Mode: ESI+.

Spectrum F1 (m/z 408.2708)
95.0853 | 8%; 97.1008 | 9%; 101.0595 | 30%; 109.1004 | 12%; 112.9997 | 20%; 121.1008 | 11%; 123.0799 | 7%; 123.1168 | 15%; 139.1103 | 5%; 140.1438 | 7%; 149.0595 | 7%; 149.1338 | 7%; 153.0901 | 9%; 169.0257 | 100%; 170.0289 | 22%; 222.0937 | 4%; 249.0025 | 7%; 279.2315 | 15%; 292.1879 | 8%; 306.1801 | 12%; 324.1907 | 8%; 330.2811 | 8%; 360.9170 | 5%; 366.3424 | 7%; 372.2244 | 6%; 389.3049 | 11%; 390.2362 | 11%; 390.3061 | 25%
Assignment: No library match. Formula: undetermined. Low-mass fragments fit 140.1438 C9H18N+, 123.1168 C9H15+, 121.1008 C9H13+, 109.1004 C8H13+, 101.0595 C5H9O2+, 97.1008 C7H13+, 95.0853 C7H11+. Elutes at 18.0 min.

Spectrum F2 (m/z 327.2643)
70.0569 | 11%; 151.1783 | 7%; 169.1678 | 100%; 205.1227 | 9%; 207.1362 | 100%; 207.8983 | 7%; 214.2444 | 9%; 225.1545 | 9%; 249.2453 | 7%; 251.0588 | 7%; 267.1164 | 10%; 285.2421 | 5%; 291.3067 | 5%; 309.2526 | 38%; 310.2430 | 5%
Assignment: Ion formula probably C18H35N2O3+. Much of the strong signal is not assigned to this ion. Elutes at 18.1 min.

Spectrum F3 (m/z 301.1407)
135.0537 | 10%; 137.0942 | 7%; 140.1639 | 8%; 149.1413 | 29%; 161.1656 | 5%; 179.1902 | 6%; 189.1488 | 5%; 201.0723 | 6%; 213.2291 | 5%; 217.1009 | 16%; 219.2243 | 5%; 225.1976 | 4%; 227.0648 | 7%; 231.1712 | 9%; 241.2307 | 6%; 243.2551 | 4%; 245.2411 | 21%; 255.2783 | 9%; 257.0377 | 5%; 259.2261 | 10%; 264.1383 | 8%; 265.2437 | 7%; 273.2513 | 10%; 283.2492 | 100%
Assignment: Ion formula probably C16H22NaO4+. Much of the strong signal is not assigned to this ion. Elutes at 18.2 min.

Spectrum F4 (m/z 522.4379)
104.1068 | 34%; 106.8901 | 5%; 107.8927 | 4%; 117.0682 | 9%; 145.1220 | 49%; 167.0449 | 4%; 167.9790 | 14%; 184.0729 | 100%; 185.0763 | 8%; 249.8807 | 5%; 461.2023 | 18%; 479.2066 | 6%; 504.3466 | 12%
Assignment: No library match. Formula: undetermined. Low-mass fragments fit 145.1220 C8H17O2+, 104.1068 C5H14NO+. Elutes at 18.3 min.

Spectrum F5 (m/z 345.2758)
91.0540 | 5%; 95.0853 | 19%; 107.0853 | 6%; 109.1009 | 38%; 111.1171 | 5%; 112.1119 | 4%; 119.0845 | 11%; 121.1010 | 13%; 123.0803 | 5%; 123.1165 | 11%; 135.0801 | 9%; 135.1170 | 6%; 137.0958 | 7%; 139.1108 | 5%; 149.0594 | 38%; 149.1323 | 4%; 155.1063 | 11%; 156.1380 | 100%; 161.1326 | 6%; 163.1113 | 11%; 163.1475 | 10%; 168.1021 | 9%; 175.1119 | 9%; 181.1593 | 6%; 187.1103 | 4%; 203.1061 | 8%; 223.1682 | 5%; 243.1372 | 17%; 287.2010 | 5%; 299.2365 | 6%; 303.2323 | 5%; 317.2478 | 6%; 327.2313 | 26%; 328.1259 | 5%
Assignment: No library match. Formula: undetermined. Low-mass fragments fit 163.1475 C12H19+, 156.1380 C9H18NO+, 155.1063 C9H15O2+, 137.0958 C9H13O+, 135.1170 C10H15+, 123.1165 C9H15+, 123.0803 C8H11O+, 121.1010 C9H13+, 109.1009 C8H13+, 107.0853 C8H11+, 95.0853 C7H11+, 91.0540 C7H7+. Elutes at 18.3 min.

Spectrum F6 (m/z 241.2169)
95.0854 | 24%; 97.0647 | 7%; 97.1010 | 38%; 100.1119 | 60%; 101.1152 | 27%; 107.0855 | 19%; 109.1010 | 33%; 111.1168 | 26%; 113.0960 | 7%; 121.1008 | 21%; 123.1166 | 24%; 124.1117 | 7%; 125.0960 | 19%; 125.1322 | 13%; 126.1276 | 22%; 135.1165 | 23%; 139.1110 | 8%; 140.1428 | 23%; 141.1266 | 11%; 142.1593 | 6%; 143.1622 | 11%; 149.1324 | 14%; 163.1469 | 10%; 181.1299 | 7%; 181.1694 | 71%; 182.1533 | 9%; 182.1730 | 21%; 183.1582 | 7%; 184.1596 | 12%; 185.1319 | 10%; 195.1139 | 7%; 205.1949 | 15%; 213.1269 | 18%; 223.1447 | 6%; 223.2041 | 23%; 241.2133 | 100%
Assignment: Ion C15H29O2+, likely [M+H]+ of C15H28O2; structure open. Elutes at 18.3 min.

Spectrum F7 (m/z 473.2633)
95.0853 | 12% C7H11+; 97.1011 | 8% C7H13+; 109.1010 | 9% C8H13+; 121.1007 | 8% C9H13+; 134.9814 | 100% CH5NaO4P+; 135.1164 | 8% C10H15+; 149.1318 | 4% C11H17+; 209.0187 | 4% C4H11NaO6P+; 265.2511 | 5%; 339.2886 | 85% C21H39O3+
Assignment: Tentatively CCCCCCCCC=CCCCCCCCC(=O)OCC(O)COP(=O)(O)OC or a related isomer (C22H43O7P, [M+Na]+). Likely class: Glycerophospholipids. Confidence 0.51. Elutes at 18.5 min.
Possible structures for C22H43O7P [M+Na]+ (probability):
- 36% CCCCCCCCC=CCCCCCCCC(=O)OCC(O)COP(=O)(O)OC
- 16% CCCCCCCCC=CCCCCCCCC(=O)OC(CO)COP(=O)(O)OC
- 48% other

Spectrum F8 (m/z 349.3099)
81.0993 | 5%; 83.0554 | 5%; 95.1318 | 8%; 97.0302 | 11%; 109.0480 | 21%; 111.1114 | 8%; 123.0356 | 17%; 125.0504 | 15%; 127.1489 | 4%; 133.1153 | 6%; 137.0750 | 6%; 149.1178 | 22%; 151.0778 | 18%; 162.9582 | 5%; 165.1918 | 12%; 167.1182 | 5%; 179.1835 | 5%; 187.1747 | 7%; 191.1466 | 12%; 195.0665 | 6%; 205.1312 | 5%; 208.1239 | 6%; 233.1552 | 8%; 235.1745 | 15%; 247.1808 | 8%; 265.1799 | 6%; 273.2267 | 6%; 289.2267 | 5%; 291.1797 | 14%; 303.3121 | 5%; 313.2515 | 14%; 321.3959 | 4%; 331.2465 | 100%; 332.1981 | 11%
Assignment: Composition C23H41O2+; not identified further. A better scan would help confirm this. Much of the strong signal is not assigned to this ion. Elutes at 18.6 min.

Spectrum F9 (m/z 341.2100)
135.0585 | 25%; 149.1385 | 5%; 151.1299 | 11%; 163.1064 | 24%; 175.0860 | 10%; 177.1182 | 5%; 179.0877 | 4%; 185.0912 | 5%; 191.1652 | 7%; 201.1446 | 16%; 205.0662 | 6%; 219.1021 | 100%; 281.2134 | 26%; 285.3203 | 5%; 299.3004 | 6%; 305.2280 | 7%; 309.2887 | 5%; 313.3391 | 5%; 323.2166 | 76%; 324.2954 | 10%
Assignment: Ion formula probably C22H29O3+. Elutes at 18.6 min.

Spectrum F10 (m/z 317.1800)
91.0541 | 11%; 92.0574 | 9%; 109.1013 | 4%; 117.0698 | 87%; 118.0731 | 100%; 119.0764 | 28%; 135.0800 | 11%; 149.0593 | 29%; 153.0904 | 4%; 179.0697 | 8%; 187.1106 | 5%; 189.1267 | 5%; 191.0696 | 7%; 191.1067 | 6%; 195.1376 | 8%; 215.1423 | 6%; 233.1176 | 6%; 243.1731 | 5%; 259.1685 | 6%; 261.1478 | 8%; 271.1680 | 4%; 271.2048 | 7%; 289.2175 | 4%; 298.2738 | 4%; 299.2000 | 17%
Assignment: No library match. Formula: undetermined. Low-mass fragments fit 117.0698 C9H9+, 91.0541 C7H7+. Elutes at 18.6 min.

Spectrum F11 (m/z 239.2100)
95.0855 | 3% C7H11+; 98.0965 | 6% C6H12N+; 109.1012 | 2% C8H13+; 124.1120 | 10% C8H14N+; 125.0961 | 7% C8H13O+; 126.1276 | 3% C8H16N+; 127.1309 | 2%; 138.1276 | 8% C9H16N+; 139.1116 | 8% C9H15O+; 164.1433 | 9% C11H18N+; 165.1273 | 2% C11H17O+; 178.1588 | 4% C12H20N+; 182.1538 | 46% C11H20NO+; 196.1694 | 16% C12H22NO+; 221.2013 | 11% C14H25N2+; 222.1850 | 17% C14H24NO+; 239.2118 | 100% C14H27N2O+ (precursor)
Assignment: Ion C14H27N2O+, likely [M+H]+ of C14H26N2O; structure open. Confidence 0.71. Elutes at 18.9 min.

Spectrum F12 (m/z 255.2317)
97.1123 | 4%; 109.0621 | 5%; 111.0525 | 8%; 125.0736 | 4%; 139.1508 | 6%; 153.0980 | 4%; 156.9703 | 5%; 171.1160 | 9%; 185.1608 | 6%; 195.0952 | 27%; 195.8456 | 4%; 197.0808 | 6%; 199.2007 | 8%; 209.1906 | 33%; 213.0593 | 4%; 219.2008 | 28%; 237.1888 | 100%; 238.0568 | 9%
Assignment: Ion formula probably C16H31O2+. A better scan would help confirm this. Much of the strong signal is not assigned to this ion. Elutes at 19.2 min.

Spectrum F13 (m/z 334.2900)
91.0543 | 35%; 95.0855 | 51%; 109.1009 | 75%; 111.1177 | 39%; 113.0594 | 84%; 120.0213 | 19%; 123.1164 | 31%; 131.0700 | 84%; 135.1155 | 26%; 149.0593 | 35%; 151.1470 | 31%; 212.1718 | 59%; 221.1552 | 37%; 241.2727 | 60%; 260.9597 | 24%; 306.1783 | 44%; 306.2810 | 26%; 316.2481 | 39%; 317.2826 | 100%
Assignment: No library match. Formula: undetermined. Low-mass fragments fit 131.0700 C6H11O3+, 123.1164 C9H15+, 113.0594 C6H9O2+, 109.1009 C8H13+, 95.0855 C7H11+, 91.0543 C7H7+. Elutes at 19.3 min.

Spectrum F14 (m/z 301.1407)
95.0856 | 2% C7H11+; 123.1166 | 2% C9H15+; 135.0802 | 4% C9H11O+; 137.1321 | 4% C10H17+; 140.1430 | 5%; 149.0593 | 44% C9H9O2+; 149.0959 | 3% C10H13O+; 175.1111 | 2% C12H15O+; 217.1217 | 9% C14H17O2+; 227.1427 | 2% C16H19O+; 231.1374 | 3% C15H19O2+; 240.2306 | 2%; 245.1533 | 3%; 259.1688 | 2%; 282.2780 | 2%; 282.3155 | 5%; 283.2048 | 5%; 283.2820 | 2%; 301.1399 | 100% C16H22NaO4+ (precursor)
Assignment: Ion C16H22NaO4+, likely [M+Na]+ of C16H22O4; structure open. Confidence 0.76. Elutes at 19.3 min.
Possible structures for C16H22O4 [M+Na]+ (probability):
- 6% Dibutyl phthalate, CCCCOC(=O)c1ccccc1C(=O)OCCCC
- 5% Dibutyl terephthalate, CCCCOC(=O)c1ccc(C(=O)OCCCC)cc1
- 89% other

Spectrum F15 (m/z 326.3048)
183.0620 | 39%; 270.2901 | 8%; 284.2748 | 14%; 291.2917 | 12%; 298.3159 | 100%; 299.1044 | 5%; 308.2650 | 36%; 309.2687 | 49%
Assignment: Ion formula probably C20H40NO2+. Much of the strong signal is not assigned to this ion. Elutes at 19.4 min.

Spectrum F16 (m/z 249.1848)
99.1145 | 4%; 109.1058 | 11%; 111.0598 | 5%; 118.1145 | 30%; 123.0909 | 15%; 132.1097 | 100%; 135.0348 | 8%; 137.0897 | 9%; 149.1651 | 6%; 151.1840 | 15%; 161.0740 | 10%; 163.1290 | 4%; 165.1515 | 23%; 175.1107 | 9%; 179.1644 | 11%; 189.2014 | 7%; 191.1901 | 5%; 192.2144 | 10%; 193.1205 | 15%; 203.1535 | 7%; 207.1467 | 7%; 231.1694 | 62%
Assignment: Composition C16H25O2+; not identified further. A better scan would help confirm this. Much of the strong signal is not assigned to this ion. Elutes at 19.5 min.

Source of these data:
Sample origin: Homo sapiens
Instrument: LTQ Orbitrap Velos
Extract: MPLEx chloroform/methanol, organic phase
Treatment: icMERS-CoV infection
Time: 0 h
Method: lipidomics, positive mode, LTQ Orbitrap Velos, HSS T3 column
Material: primary human airway epithelial cells
Project: Primary human airway epithelial cells lipidome response to an icMERS coronavirus
Keywords: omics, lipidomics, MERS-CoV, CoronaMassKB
